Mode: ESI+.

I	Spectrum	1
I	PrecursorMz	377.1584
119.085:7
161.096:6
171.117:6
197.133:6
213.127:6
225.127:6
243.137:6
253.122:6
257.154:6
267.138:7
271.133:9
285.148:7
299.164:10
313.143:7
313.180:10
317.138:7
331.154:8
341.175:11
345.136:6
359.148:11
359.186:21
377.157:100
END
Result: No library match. Formula: undetermined. Precursor loses H2O to 359.148, CH2O2 to 331.154, C2H4O2 to 317.138, CH2O2 + H2O to 313.143. Small ions: 171.117 C13H15+, 161.096 C11H13O+, 119.085 C9H11+. It comes off at 7.4 min.

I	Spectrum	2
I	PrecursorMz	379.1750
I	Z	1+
107.085:12 <C8H11+>
119.086:12 <C9H11+>
123.081:10
171.117:12 <C13H15+>
173.096:12 <C12H13O+>
241.123:12 <C16H17O2+>
255.138:13 <C17H19O2+>
259.134:11 <C16H19O3+>
269.154:12 <C18H21O2+>
273.149:13 <C17H21O3+>
287.164:10 <C18H23O3+ (C2H4O4 lost)>
301.143:13 <C18H21O4+ (C2H6O3 lost)>
315.159:15 <C19H23O4+ (CH2O2 + H2O lost)>
315.196:10
319.154:13 <C18H23O5+ (C2H4O2 lost)>
333.170:13 <C19H25O5+ (CH2O2 lost)>
343.157:11
343.184:10
347.150:13 <C19H23O6+ (CH4O lost)>
361.162:23
361.206:14
379.173:100 <C20H27O7+ precursor>
END
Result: C20H27O7+; most likely C20H26O7 as [M+H]+. No structure assigned. It comes off at 7.5 min.

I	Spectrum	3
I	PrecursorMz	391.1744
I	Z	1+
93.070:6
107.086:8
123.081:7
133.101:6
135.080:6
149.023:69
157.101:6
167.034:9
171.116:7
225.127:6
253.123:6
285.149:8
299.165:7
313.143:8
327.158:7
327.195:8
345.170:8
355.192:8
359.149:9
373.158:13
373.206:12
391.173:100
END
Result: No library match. Ranked ion formulas (unconfirmed): C21H27O7+ (80% of fragment height). If right, neutral C21H26O7, [M+H]+. Under C21H27O7+: main product ions: 359.149 C20H23O6+, 345.170 C20H25O5+, 327.158 C20H23O4+, 313.143 C19H21O4+, 299.165 C19H23O3+, 285.149 C18H21O3+, 253.123 C17H17O2+, 225.127 C16H17O+, 171.116 C13H15+, 167.034 C8H7O4+, 157.101 C12H13+, 149.023 C8H5O3+, 135.080 C9H11O+, 133.101 C10H13+, 107.086 C8H11+, 93.070 C7H9+. Precursor loses CH4O to 359.149, CH2O2 to 345.170, CH2O2 + H2O to 327.158. It comes off at 7.5 min.

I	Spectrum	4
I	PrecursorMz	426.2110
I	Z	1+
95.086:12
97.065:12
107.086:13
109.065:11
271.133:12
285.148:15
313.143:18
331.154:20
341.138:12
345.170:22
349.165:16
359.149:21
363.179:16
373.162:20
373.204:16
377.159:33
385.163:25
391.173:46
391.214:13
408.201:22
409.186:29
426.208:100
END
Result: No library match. Formula: undetermined. Precursor loses NH3 to 409.186, H2O to 408.201, H2O + NH3 to 391.173. Small ions: 109.065 C7H9O+, 107.086 C8H11+, 97.065 C6H9O+, 95.086 C7H11+. It comes off at 7.5 min.

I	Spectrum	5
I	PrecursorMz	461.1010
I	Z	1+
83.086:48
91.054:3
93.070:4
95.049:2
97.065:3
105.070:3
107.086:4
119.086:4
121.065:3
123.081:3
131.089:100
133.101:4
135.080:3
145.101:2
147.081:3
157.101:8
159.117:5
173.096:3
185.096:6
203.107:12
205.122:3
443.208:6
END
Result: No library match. Ranked ion formulas (unconfirmed): C21H21N2O8S+ (95% of fragment height). Small ions: 157.101 C12H13+, 83.086 C6H11+. It comes off at 7.5 min.

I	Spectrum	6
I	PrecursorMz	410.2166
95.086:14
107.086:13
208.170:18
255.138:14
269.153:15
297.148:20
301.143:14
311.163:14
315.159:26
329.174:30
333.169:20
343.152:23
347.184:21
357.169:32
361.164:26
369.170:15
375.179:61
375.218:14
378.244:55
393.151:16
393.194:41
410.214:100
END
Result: Composition C21H32NO7+; not identified further. This scan alone may not settle the call. It comes off at 7.6 min.

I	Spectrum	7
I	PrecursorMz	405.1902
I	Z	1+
97.065:7 <C6H9O+>
107.086:8 <C8H11+>
109.065:7 <C7H9O+>
119.086:6 <C9H11+>
123.080:7
135.081:6 <C9H11O+>
157.102:7 <C12H13+>
159.081:6 <C11H11O+>
161.096:5 <C11H13O+>
199.112:6 <C14H15O+>
241.122:6 <C16H17O2+>
253.123:6 <C17H17O2+>
281.154:6 <C19H21O2+>
313.180:6 <C20H25O3+ (C2H4O4 lost)>
327.158:8
341.175:9 <C21H25O4+ (CH2O2 + H2O lost)>
345.170:8 <C20H25O5+ (C2H4O2 lost)>
359.187:7 <C21H27O5+ (CH2O2 lost)>
373.122:10
373.165:6 <C21H25O6+ (CH4O lost)>
387.180:14 <C22H27O6+ (H2O lost)>
405.190:100 <C22H29O7+ precursor>
END
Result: C22H29O7+; most likely C22H28O7 as [M+H]+. No structure assigned. It comes off at 7.6 min.

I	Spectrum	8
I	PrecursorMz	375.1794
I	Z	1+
107.086:6 <C8H11+>
109.065:7 <C7H9O+>
119.085:6 <C9H11+>
121.101:6 <C9H13+>
123.080:5
133.101:6 <C10H13+>
157.102:6 <C12H13+>
171.118:6 <C13H15+>
173.096:5 <C12H13O+>
189.091:5 <C12H13O2+>
219.100:5
269.154:7 <C18H21O2+>
283.169:6 <C19H23O2+ (C2H4O4 lost)>
297.148:5 <C19H21O3+ (C2H6O3 lost)>
311.164:10 <C20H23O3+ (CH2O2 + H2O lost)>
315.160:6 <C19H23O4+ (C2H4O2 lost)>
329.175:9 <C20H25O4+ (CH2O2 lost)>
339.157:7
343.153:8 <C20H23O5+ (CH4O lost)>
357.170:14 <C21H25O5+ (H2O lost)>
357.213:6
375.179:100 <C21H27O6+ precursor>
END
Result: Best ion formula, uncertain: C21H27O6+. It comes off at 7.7 min.

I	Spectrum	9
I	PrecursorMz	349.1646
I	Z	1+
107.085:13 <C8H11+>
119.086:13 <C9H11+>
159.117:13 <C12H15+>
171.117:11 <C13H15+>
183.117:13 <C14H15+>
187.112:12 <C13H15O+>
197.132:11 <C15H17+>
229.123:13 <C15H17O2+>
243.138:18 <C16H19O2+>
257.153:12 <C17H21O2+ (C2H4O4 lost)>
271.133:15 <C17H19O3+ (C2H6O3 lost)>
271.168:14
285.149:19 <C18H21O3+ (CH2O2 + H2O lost)>
285.185:16
289.143:15 <C17H21O4+ (C2H4O2 lost)>
303.159:17 <C18H23O4+ (CH2O2 lost)>
313.143:12 <C19H21O4+ (2 H2O lost)>
313.180:15
317.139:12 <C18H21O5+ (CH4O lost)>
331.154:30 <C19H23O5+ (H2O lost)>
331.191:28
349.163:100 <C19H25O6+ precursor>
END
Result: C19H25O6+; most likely C19H24O6 as [M+H]+. No structure assigned. It comes off at 7.7 min.

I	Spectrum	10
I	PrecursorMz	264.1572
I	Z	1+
81.070:2 <C6H9+>
95.085:3 <C7H11+>
107.085:2 <C8H11+>
109.064:3 <C7H9O+>
119.085:3 <C9H11+>
128.107:33 <C7H14NO+>
133.100:4 <C10H13+>
155.106:3 <C9H15O2+>
173.117:7 <C9H17O3+ (C4H6NNa lost)>
183.102:5 <C10H15O3+ (C3H8NNa lost)>
201.126:3
204.101:2
204.138:3 <C13H18NO+ (H5NaO2 lost)>
215.128:2
229.121:4
232.098:6
232.133:5
246.117:3
246.157:5
247.096:2
247.133:6
264.156:100 <C13H23NNaO3+ precursor>
END
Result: Best ion formula, uncertain: C13H23NNaO3+. It comes off at 7.7 min.

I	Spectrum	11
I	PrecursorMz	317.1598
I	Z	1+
97.065:18 <C6H9O+>
99.044:9 <C5H7O2+>
123.044:12 <C7H7O2+>
137.060:8 <C8H9O2+>
139.075:8 <C8H11O2+>
141.055:88 <C7H9O3+>
155.070:8 <C8H11O3+>
157.101:9 <C12H13+>
159.065:34 <C7H11O4+>
187.060:80 <C8H11O5+>
195.138:9 <C12H19O2+>
197.117:19 <C11H17O3+>
197.133:10
215.143:11
219.102:11 <C13H15O3+ (C2H10O4 lost)>
225.112:8 <C12H17O4+ (C3H8O3 lost)>
239.128:14 <C13H19O4+ (C2H6O3 lost)>
243.123:100 <C12H19O5+ (C3H6O2 lost)>
257.137:30
267.140:8
285.131:14
299.164:13
END
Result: C15H25O7+; most likely C15H24O7 as [M+H]+. No structure assigned. It comes off at 7.7 min.

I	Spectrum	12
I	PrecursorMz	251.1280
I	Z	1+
105.070:15 <C8H9+>
107.086:22 <C8H11+>
123.080:17
135.117:16 <C10H15+>
145.101:29 <C11H13+>
149.096:18 <C10H13O+>
163.112:47 <C11H15O+ (C3H4O3 lost)>
173.096:21 <C12H13O+ (C2H6O3 lost)>
177.091:21 <C11H13O2+ (C3H6O2 lost)>
181.123:17 <C11H17O2+ (C3H2O2 lost)>
191.070:15 <C11H11O3+ (C3H8O lost)>
191.107:35 <C12H15O2+ (C2H4O2 lost)>
191.143:39
193.085:41
205.122:31 <C13H17O2+ (CH2O2 lost)>
206.154:27
209.118:21 <C12H17O3+ (C2H2O lost)>
209.153:24
219.065:49
233.118:29 <C14H17O3+ (H2O lost)>
233.154:62
251.127:100 <C14H19O4+ precursor>
END
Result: Composition C14H19O4+; not identified further. It comes off at 7.8 min.

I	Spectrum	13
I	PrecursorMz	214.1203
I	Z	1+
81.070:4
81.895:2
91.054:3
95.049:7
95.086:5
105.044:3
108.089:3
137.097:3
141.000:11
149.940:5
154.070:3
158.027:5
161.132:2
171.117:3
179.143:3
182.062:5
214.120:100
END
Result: Composition C12H17NNaO+; not identified further. This ion alone may not settle the call. It comes off at 7.8 min.

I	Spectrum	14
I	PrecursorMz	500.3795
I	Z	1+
81.070:1
87.044:1
97.065:4 <C6H9O+>
99.081:6 <C6H11O+>
101.096:5 <C6H13O+>
109.065:1
113.059:1
115.075:17 <C6H11O2+>
117.091:100 <C6H13O2+>
121.101:1
135.102:1
157.122:3
165.091:1
175.133:47 <C9H19O3+>
233.175:18 <C12H25O4+>
251.185:2
291.217:5
309.228:1
447.346:2
483.353:7 <C24H51O9+ (NH3 lost)>
END
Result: Likely PPG (8), CC(O)COC(C)COC(C)COC(C)COC(C)COC(C)COC(C)COC(C)CO (C24H50O9, [M+NH4]+). Class: Organooxygen compounds. It comes off at 7.9 min.
Possible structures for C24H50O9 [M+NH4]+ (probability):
  PPG (8), CC(O)COC(C)COC(C)COC(C)COC(C)COC(C)COC(C)COC(C)CO, p=0.77
  OCCCOCCCOCCCOCCCOCCCOCCCOCCCOCCCO, p=0.05
  CC(O)COC(C)COC(C)COC(C)COCC(C)OCC(C)OCC(C)OCC(C)O, p=0.04
  something else, p=0.14

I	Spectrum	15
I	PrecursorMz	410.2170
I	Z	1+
97.065:41 <C6H9O+>
109.065:27 <C7H9O+>
121.101:26 <C9H13+>
123.080:23
163.075:25 <C10H11O2+>
229.123:60 <C15H17O2+>
247.133:38 <C15H19O3+>
269.154:26 <C18H21O2+>
287.163:24 <C18H23O3+>
297.148:31 <C19H21O3+>
301.143:23 <C18H21O4+>
315.159:48 <C19H23O4+ (C2H9NO3 lost)>
329.175:48 <C20H25O4+ (CH7NO3 lost)>
333.169:36 <C19H25O5+ (C2H7NO2 lost)>
343.154:37 <C20H23O5+ (CH9NO2 lost)>
347.186:54 <C20H27O5+ (CH5NO2 lost)>
357.169:35 <C21H25O5+ (2 H2O + NH3 lost)>
361.165:63 <C20H25O6+ (CH7NO lost)>
369.167:37
375.180:100 <C21H27O6+ (H2O + NH3 lost)>
375.219:27
393.191:83 <C21H29O7+ (NH3 lost)>
END
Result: C21H32NO7+; most likely C21H28O7 as [M+NH4]+. No structure assigned. This scan alone may not settle the call. It comes off at 7.9 min.

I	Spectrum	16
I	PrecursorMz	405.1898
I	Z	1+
93.070:6 <C7H9+>
95.085:7 <C7H11+>
107.086:8 <C8H11+>
109.101:6 <C8H13+>
119.086:6 <C9H11+>
121.101:8 <C9H13+>
123.080:6
133.101:6 <C10H13+>
135.080:6 <C9H11O+>
145.101:8 <C11H13+>
147.080:7 <C10H11O+>
157.101:7 <C12H13+>
161.096:7 <C11H13O+>
173.096:6 <C12H13O+>
211.112:7 <C15H15O+>
297.186:18 <C20H25O2+>
341.175:6 <C21H25O4+ (CH2O2 + H2O lost)>
359.185:7 <C21H27O5+ (CH2O2 lost)>
373.165:8 <C21H25O6+ (CH4O lost)>
387.178:16
387.219:7
405.189:100 <C22H29O7+ precursor>
END
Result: Best ion formula, uncertain: C22H29O7+. This scan alone may not settle the call. It comes off at 8.0 min.

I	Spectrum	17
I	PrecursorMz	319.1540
145.101:8 <C11H13+>
157.101:11 <C12H13+>
159.081:8 <C11H11O+>
159.117:8 <C12H15+>
171.117:13 <C13H15+>
173.096:9 <C12H13O+>
185.132:10 <C14H17+>
199.112:10 <C14H15O+>
213.127:12 <C15H17O+>
227.142:9 <C16H19O+ (C2H4O4 lost)>
231.137:8 <C15H19O2+ (C3H4O3 lost)>
241.122:10 <C16H17O2+ (C2H6O3 lost)>
255.139:8 <C17H19O2+ (CH2O2 + H2O lost)>
259.097:10 <C15H15O4+ (C3H8O lost)>
259.133:15 <C16H19O3+ (C2H4O2 lost)>
273.112:10 <C16H17O4+ (C2H6O lost)>
273.148:15 <C17H21O3+ (CH2O2 lost)>
273.185:13
287.128:8 <C17H19O4+ (CH4O lost)>
301.143:16 <C18H21O4+ (H2O lost)>
301.180:22
319.152:100 <C18H23O5+ precursor>
END
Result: Composition C18H23O5+; not identified further. It comes off at 8.0 min.

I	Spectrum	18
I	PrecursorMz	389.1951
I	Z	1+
93.070:7 <C7H9+>
95.086:6 <C7H11+>
97.065:7 <C6H9O+>
105.070:6 <C8H9+>
107.086:5 <C8H11+>
109.065:6 <C7H9O+>
121.101:6 <C9H13+>
161.096:6 <C11H13O+>
183.117:5 <C14H15+>
185.097:5 <C13H13O+>
199.112:5 <C14H15O+>
209.133:5 <C16H17+>
297.185:6 <C20H25O2+ (C2H4O4 lost)>
311.164:6 <C20H23O3+ (C2H6O3 lost)>
325.180:9 <C21H25O3+ (CH2O2 + H2O lost)>
329.176:7 <C20H25O4+ (C2H4O2 lost)>
343.190:8 <C21H27O4+ (CH2O2 lost)>
345.167:6
353.174:7 <C22H25O4+ (2 H2O lost)>
371.147:7
371.186:15 <C22H27O5+ (H2O lost)>
389.196:100 <C22H29O6+ precursor>
END
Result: Best ion formula, uncertain: C22H29O6+. It comes off at 8.0 min.

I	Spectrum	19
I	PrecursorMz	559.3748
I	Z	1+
91.054:1 <C7H7+>
93.070:2 <C7H9+>
95.049:2 <C6H7O+>
107.086:2 <C8H11+>
109.065:4 <C7H9O+>
119.085:2 <C9H11+>
121.101:2 <C9H13+>
123.042:3
123.081:3
123.117:1 <C9H15+>
133.101:2 <C10H13+>
135.081:2 <C9H11O+>
145.101:2 <C11H13+>
153.054:2
163.075:1 <C10H11O2+>
165.090:1 <C10H13O2+>
181.084:2
229.122:2 <C15H17O2+>
523.353:5 <C32H47N2O4+ (2 H2O lost)>
527.218:1
541.364:33 <C32H49N2O5+ (H2O lost)>
559.375:100 <C32H51N2O6+ precursor>
END
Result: Best ion formula, uncertain: C32H51N2O6+. It comes off at 8.1 min.

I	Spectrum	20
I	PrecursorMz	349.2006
95.086:8 <C7H11+>
109.065:11 <C7H9O+>
119.086:9 <C9H11+>
133.101:8 <C10H13+>
135.081:8 <C9H11O+>
151.075:8 <C9H11O2+>
187.112:9 <C13H15O+>
197.132:9 <C15H17+>
215.108:8 <C14H15O2+>
229.122:8 <C15H17O2+>
243.138:8 <C16H19O2+>
271.133:12 <C17H19O3+ (C3H10O2 lost)>
285.185:13 <C19H25O2+ (CH2O2 + H2O lost)>
289.144:8 <C17H21O4+ (C3H8O lost)>
303.159:10 <C18H23O4+ (C2H6O lost)>
303.196:10 <C19H27O3+ (CH2O2 lost)>
313.180:11 <C20H25O3+ (2 H2O lost)>
317.138:10
317.175:8 <C19H25O4+ (CH4O lost)>
331.154:14
331.191:20 <C20H27O4+ (H2O lost)>
349.199:100 <C20H29O5+ precursor>
END
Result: C20H29O5+; most likely C20H28O5 as [M+H]+. No structure assigned. It comes off at 8.2 min.

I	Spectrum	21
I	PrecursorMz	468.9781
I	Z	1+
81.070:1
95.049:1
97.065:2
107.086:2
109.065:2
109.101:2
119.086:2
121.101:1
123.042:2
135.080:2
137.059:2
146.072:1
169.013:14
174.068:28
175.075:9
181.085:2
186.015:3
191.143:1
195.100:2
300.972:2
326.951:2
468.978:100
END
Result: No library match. Formula: undetermined. Small ions: 135.080 C9H11O+, 119.086 C9H11+, 109.101 C8H13+, 109.065 C7H9O+, 107.086 C8H11+, 97.065 C6H9O+. It comes off at 8.2 min.

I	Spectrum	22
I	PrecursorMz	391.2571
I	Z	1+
95.085:10 <C7H11+>
107.086:9 <C8H11+>
109.065:7 <C7H9O+>
119.086:7 <C9H11+>
121.101:7 <C9H13+>
133.101:8 <C10H13+>
135.080:7 <C9H11O+>
145.102:7 <C11H13+>
149.023:100 <C8H5O3+>
159.117:9 <C12H15+>
161.096:7 <C11H13O+>
167.034:9 <C8H7O4+>
210.110:27 <C9H17NNaO3+>
281.154:7
285.185:7 <C19H25O2+>
313.143:7
327.196:8
345.207:10
359.147:10
373.168:10
373.203:15
391.256:37 <C20H36N2NaO4+ precursor>
END
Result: Best ion formula, uncertain: C20H36N2NaO4+. This scan alone may not settle the call. It comes off at 8.2 min.

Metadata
Source given for the study: environmental samples
MS platform: Q Exactive
Material: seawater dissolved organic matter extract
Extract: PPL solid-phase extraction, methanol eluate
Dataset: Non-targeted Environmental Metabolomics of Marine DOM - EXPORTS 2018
